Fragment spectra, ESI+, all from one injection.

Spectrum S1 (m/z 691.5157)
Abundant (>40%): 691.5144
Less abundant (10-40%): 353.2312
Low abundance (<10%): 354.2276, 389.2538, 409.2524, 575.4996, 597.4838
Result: Likely formula C39H72O8 ([M+Na]+, ion C39H72NaO8+). Retention 9.5 min.
Peaks: 691.5144 C39H72NaO8+ (precursor); 353.2312 C18H34NaO5+

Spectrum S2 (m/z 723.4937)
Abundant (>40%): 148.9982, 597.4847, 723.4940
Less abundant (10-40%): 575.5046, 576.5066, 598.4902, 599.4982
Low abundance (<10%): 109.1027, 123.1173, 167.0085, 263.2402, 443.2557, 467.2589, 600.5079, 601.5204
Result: [M+Na]+ of C39H73O8P; a weak lead is CCCCCC=CCC=CCCCCCCCC(=O)OCC(COP(=O)(O)OCC)OC(=O)CCCCCCCCCCCCCCC or something close to it. Retention 9.5 min.
Peaks: 723.4940 C39H73NaO8P+ (precursor); 601.5204 C37H70NaO4+; 167.0085 C2H9NaO5P+; 148.9982 C2H7NaO4P+; 123.1173 C9H15+
Possible structures for C39H73O8P [M+Na]+ (probability): 1-palmitoyl-2-linoleoyl-glycero-3-phosphoethanol, CCCCCC=CCC=CCCCCCCCC(=O)OC(COC(=O)CCCCCCCCCCCCCCC)COP(=O)(O)OCC: 30%; CCCCCC=CCC=CCCCCCCCC(=O)OCC(COP(=O)(O)OCC)OC(=O)CCCCCCCCCCCCCCC: 20%; CCCCCC=CCC=CCCCCCCCC(=O)OC(COC(=O)C(C)CCCCCCCCCCCCC)COP(=O)(O)OCC: 4%; none of these: 46%

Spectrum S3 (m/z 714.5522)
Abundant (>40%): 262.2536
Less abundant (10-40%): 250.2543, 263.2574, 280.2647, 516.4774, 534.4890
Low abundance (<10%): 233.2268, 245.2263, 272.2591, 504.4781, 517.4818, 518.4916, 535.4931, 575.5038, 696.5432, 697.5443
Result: Tentatively the lipid HexCer 34:2;O3 (C40H75NO9, [M+H]+). Retention 9.9 min.
Peaks: 696.5432 C40H74NO8+ loss of H2O; 575.5038 C37H67O4+; 534.4890 C34H64NO3+; 504.4781 C33H62NO2+; 280.2647 C18H34NO+; 272.2591 C16H34NO2+; 262.2536 C18H32N+; 250.2543 C17H32N+; 245.2263 C18H29+; 233.2268 C17H29+

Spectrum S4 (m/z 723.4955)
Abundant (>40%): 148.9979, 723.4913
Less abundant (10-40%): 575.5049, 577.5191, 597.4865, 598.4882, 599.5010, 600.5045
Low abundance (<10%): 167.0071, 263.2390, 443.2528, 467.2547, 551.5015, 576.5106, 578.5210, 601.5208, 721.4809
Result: [M+Na]+ of C39H73O8P; a weak lead is CCCCCC=CCC=CCCCCCCCC(=O)OCC(COP(=O)(O)OCC)OC(=O)CCCCCCCCCCCCCCC or something close to it. This ion alone may not settle the call. Retention 10.6 min.
Peaks: 723.4913 C39H73NaO8P+ (precursor); 601.5208 C37H70NaO4+; 599.5010 C37H68NaO4+; 551.5015 C33H68NaO4+; 467.2547 C23H41NaO6P+; 263.2390 C18H31O+; 148.9979 C2H7NaO4P+

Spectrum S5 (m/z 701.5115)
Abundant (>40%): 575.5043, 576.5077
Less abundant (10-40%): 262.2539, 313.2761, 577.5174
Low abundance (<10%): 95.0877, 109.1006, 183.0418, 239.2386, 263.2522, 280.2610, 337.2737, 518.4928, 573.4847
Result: [M+H]+ of C39H73O8P; a weak lead is 1-palmitoyl-2-linoleoyl-glycero-3-phosphoethanol, CCCCCC=CCC=CCCCCCCCC(=O)OC(COC(=O)CCCCCCCCCCCCCCC)COP(=O)(O)OCC or something close to it. Retention 10.1 min.
Peaks: 575.5043 C37H67O4+; 337.2737 C21H37O3+; 313.2761 C19H37O3+; 239.2386 C16H31O+; 183.0418 C5H12O5P+; 109.1006 C8H13+
Possible structures for C39H73O8P [M+H]+ (probability): 1-palmitoyl-2-linoleoyl-glycero-3-phosphoethanol, CCCCCC=CCC=CCCCCCCCC(=O)OC(COC(=O)CCCCCCCCCCCCCCC)COP(=O)(O)OCC: 56%; CCCCCC=CCC=CCCCCCCCC(=O)OCC(COP(=O)(O)OCC)OC(=O)CCCCCCCCCCCCCCC: 13%; CCCCCCCC=CCCCCCCCC(=O)OCC(COP(=O)(O)OCC)OC(=O)CCCCCCCC=CCCCCCCC: 4%; CCCCC=CCCCCCCCC(=O)OCC(COP(=O)(O)OCC)OC(=O)CCCCCCCCCC=CCCCCCCCC: 4%; CCCC=CCCCCCCCC(=O)OCC(COP(=O)(O)OCC)OC(=O)CCCCCCCCCC=CCCCCCCCCC: 3%; none of these: 20%

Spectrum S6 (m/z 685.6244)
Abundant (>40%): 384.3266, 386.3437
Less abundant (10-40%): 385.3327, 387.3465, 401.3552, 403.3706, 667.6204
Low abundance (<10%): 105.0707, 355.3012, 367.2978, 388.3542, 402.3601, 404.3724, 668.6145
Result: Tentative composition C44H81N2O3+. Retention 11.1 min.
Peaks: 403.3706 C26H47N2O+; 401.3552 C26H45N2O+; 386.3437 C26H44NO+; 384.3266 C26H42NO+; 367.2978 C21H39N2O3+; 355.3012 C25H39O+; 105.0707 C8H9+
Possible structures for C44H80N2O3 [M+H]+ (probability): CCCCCCCCCCCCCCCCCC(=O)NCc1cccc(CNC(=O)CCCCCCCCCCC(O)CCCCCC)c1: 26%; none of these: 74%

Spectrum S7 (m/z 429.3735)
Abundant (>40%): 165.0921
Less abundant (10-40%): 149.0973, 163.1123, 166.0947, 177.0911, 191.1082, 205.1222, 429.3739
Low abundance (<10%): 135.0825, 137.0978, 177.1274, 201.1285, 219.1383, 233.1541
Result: Likely formula C29H48O2 ([M+H]+, ion C29H49O2+). Class: Prenol lipids. Retention 10.5 min.
Peaks: 429.3739 C29H49O2+ (precursor); 233.1541 C15H21O2+; 219.1383 C14H19O2+; 205.1222 C13H17O2+; 201.1285 C14H17O+; 191.1082 C12H15O2+; 177.1274 C12H17O+; 177.0911 C11H13O2+; 165.0921 C10H13O2+; 163.1123 C11H15O+; 149.0973 C10H13O+
Possible structures for C29H48O2 [M+H]+ (probability): C=C(C)CCCC(C)CCCC(C)CCCC1(C)CCc2c(C)c(O)c(C)c(C)c2O1: 30%; C=C(C)C(CCC(C)CCCC(C)C)CCC1(C)CCc2c(C)c(O)c(C)c(C)c2O1: 3%; none of these: 67%

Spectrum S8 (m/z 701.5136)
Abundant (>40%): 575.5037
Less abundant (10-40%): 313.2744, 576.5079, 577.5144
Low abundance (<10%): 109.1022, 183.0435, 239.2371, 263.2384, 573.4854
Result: [M+H]+ of C39H73O8P; a weak lead is 1-palmitoyl-2-linoleoyl-glycero-3-phosphoethanol, CCCCCC=CCC=CCCCCCCCC(=O)OC(COC(=O)CCCCCCCCCCCCCCC)COP(=O)(O)OCC or something close to it. Class: Glycerophospholipids. Retention 10.0 min.
Peaks: 575.5037 C37H67O4+; 313.2744 C19H37O3+; 263.2384 C18H31O+; 239.2371 C16H31O+; 109.1022 C8H13+
Possible structures for C39H73O8P [M+H]+ (probability): 1-palmitoyl-2-linoleoyl-glycero-3-phosphoethanol, CCCCCC=CCC=CCCCCCCCC(=O)OC(COC(=O)CCCCCCCCCCCCCCC)COP(=O)(O)OCC: 56%; CCCCCC=CCC=CCCCCCCCC(=O)OCC(COP(=O)(O)OCC)OC(=O)CCCCCCCCCCCCCCC: 13%; CCCCCC=CCC=CCCCCCCCC(=O)OC(COC(=O)C(C)CCCCCCCCCCCCC)COP(=O)(O)OCC: 3%; none of these: 28%

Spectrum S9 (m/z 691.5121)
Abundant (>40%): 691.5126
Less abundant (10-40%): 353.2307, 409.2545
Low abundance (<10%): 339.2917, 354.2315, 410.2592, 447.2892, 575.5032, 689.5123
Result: Tentative composition C39H72NaO8+. Retention 9.5 min.
Peaks: 691.5126 C39H72NaO8+ (precursor); 353.2307 C18H34NaO5+; 339.2917 C21H39O3+

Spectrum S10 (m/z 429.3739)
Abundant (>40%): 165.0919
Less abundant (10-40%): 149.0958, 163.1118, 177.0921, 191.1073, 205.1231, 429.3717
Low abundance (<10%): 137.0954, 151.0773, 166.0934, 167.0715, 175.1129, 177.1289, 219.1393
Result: Likely formula C29H48O2 ([M+H]+, ion C29H49O2+). Class: Prenol lipids. Retention 10.7 min.
Peaks: 429.3717 C29H49O2+ (precursor); 219.1393 C14H19O2+; 205.1231 C13H17O2+; 191.1073 C12H15O2+; 177.1289 C12H17O+; 177.0921 C11H13O2+; 175.1129 C12H15O+; 165.0919 C10H13O2+; 163.1118 C11H15O+; 149.0958 C10H13O+
Possible structures for C29H48O2 [M+H]+ (probability): C=C(C)CCCC(C)CCCC(C)CCCC1(C)CCc2c(C)c(O)c(C)c(C)c2O1: 30%; C=C(C)C(CCC(C)CCCC(C)C)CCC1(C)CCc2c(C)c(O)c(C)c(C)c2O1: 3%; none of these: 67%

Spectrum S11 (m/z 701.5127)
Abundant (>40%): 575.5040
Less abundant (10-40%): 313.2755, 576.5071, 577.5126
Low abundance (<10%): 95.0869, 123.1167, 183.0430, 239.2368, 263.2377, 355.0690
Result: [M+H]+ of C39H73O8P; a weak lead is 1-palmitoyl-2-linoleoyl-glycero-3-phosphoethanol, CCCCCC=CCC=CCCCCCCCC(=O)OC(COC(=O)CCCCCCCCCCCCCCC)COP(=O)(O)OCC or something close to it. Retention 10.0 min.
Peaks: 575.5040 C37H67O4+; 313.2755 C19H37O3+; 263.2377 C18H31O+; 183.0430 C5H12O5P+; 123.1167 C9H15+; 95.0869 C7H11+
Possible structures for C39H73O8P [M+H]+ (probability): 1-palmitoyl-2-linoleoyl-glycero-3-phosphoethanol, CCCCCC=CCC=CCCCCCCCC(=O)OC(COC(=O)CCCCCCCCCCCCCCC)COP(=O)(O)OCC: 56%; CCCCCC=CCC=CCCCCCCCC(=O)OCC(COP(=O)(O)OCC)OC(=O)CCCCCCCCCCCCCCC: 13%; CCCCCC=CCC=CCCCCCCCC(=O)OC(COC(=O)C(C)CCCCCCCCCCCCC)COP(=O)(O)OCC: 3%; none of these: 28%

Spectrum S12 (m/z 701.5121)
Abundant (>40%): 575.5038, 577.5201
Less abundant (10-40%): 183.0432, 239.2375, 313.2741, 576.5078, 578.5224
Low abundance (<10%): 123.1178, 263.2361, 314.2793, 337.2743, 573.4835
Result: [M+H]+ of C39H73O8P; a weak lead is 1-palmitoyl-2-linoleoyl-glycero-3-phosphoethanol, CCCCCC=CCC=CCCCCCCCC(=O)OC(COC(=O)CCCCCCCCCCCCCCC)COP(=O)(O)OCC or something close to it. Class: Glycerophospholipids. Retention 10.7 min.
Peaks: 577.5201 C37H69O4+; 575.5038 C37H67O4+; 337.2743 C21H37O3+; 313.2741 C19H37O3+; 239.2375 C16H31O+; 183.0432 C5H12O5P+; 123.1178 C9H15+
Possible structures for C39H73O8P [M+H]+ (probability): 1-palmitoyl-2-linoleoyl-glycero-3-phosphoethanol, CCCCCC=CCC=CCCCCCCCC(=O)OC(COC(=O)CCCCCCCCCCCCCCC)COP(=O)(O)OCC: 55%; CCCCCC=CCC=CCCCCCCCC(=O)OCC(COP(=O)(O)OCC)OC(=O)CCCCCCCCCCCCCCC: 13%; CCCCCC=CCC=CCCCCCCCC(=O)OC(COC(=O)C(C)CCCCCCCCCCCCC)COP(=O)(O)OCC: 3%; none of these: 29%

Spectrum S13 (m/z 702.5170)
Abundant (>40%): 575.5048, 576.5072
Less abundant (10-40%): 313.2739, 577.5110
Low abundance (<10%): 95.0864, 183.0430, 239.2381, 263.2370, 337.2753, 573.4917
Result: Tentative composition C39H74O8P+. What was isolated is the M+1 isotope of that ion. Retention 9.9 min.

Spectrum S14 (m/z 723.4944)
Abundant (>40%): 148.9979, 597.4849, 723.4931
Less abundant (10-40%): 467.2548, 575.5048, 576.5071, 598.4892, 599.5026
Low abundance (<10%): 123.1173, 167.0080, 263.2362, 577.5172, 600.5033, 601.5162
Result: [M+Na]+ of C39H73O8P; a weak lead is CCCCCC=CCC=CCCCCCCCC(=O)OCC(COP(=O)(O)OCC)OC(=O)CCCCCCCCCCCCCCC or something close to it. Class: Glycerophospholipids. Retention 10.1 min.
Peaks: 723.4931 C39H73NaO8P+ (precursor); 599.5026 C37H68NaO4+; 577.5172 C35H70NaO4+; 467.2548 C23H41NaO6P+; 263.2362 C16H32NaO+; 167.0080 C2H9NaO5P+; 148.9979 C2H7NaO4P+; 123.1173 C9H15+
Possible structures for C39H73O8P [M+Na]+ (probability): 1-palmitoyl-2-linoleoyl-glycero-3-phosphoethanol, CCCCCC=CCC=CCCCCCCCC(=O)OC(COC(=O)CCCCCCCCCCCCCCC)COP(=O)(O)OCC: 30%; CCCCCC=CCC=CCCCCCCCC(=O)OCC(COP(=O)(O)OCC)OC(=O)CCCCCCCCCCCCCCC: 20%; CCCCCC=CCC=CCCCCCCCC(=O)OC(COC(=O)C(C)CCCCCCCCCCCCC)COP(=O)(O)OCC: 4%; none of these: 46%

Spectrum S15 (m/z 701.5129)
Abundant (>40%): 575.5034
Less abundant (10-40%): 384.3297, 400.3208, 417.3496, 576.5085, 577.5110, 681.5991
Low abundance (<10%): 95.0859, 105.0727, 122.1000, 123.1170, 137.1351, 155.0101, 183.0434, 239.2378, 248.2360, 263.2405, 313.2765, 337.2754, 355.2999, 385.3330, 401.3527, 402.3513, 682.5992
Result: [M+H]+ of C39H73O8P; a weak lead is 1-palmitoyl-2-linoleoyl-glycero-3-phosphoethanol, CCCCCC=CCC=CCCCCCCCC(=O)OC(COC(=O)CCCCCCCCCCCCCCC)COP(=O)(O)OCC or something close to it. Class: Glycerophospholipids. Retention 9.7 min.
Peaks: 575.5034 C37H67O4+; 417.3496 C24H50O3P+; 355.2999 C25H39O+; 337.2754 C21H37O3+; 239.2378 C16H31O+; 155.0101 C3H8O5P+; 123.1170 C9H15+; 95.0859 C7H11+
Possible structures for C39H73O8P [M+H]+ (probability): 1-palmitoyl-2-linoleoyl-glycero-3-phosphoethanol, CCCCCC=CCC=CCCCCCCCC(=O)OC(COC(=O)CCCCCCCCCCCCCCC)COP(=O)(O)OCC: 52%; CCCCCC=CCC=CCCCCCCCC(=O)OCC(COP(=O)(O)OCC)OC(=O)CCCCCCCCCCCCCCC: 13%; CCCCCC=CCC=CCCCCCCCC(=O)OC(COC(=O)C(C)CCCCCCCCCCCCC)COP(=O)(O)OCC: 3%; none of these: 32%

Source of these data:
Source given for the study: food metagenome
Acquired on: maXis
Method: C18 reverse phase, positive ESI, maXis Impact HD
Material: food
Extract: ethanol-water
Title: GFOP - Food - Plate1-26;28
Keywords: Food, Global FoodOmics, GFOP, Beverage
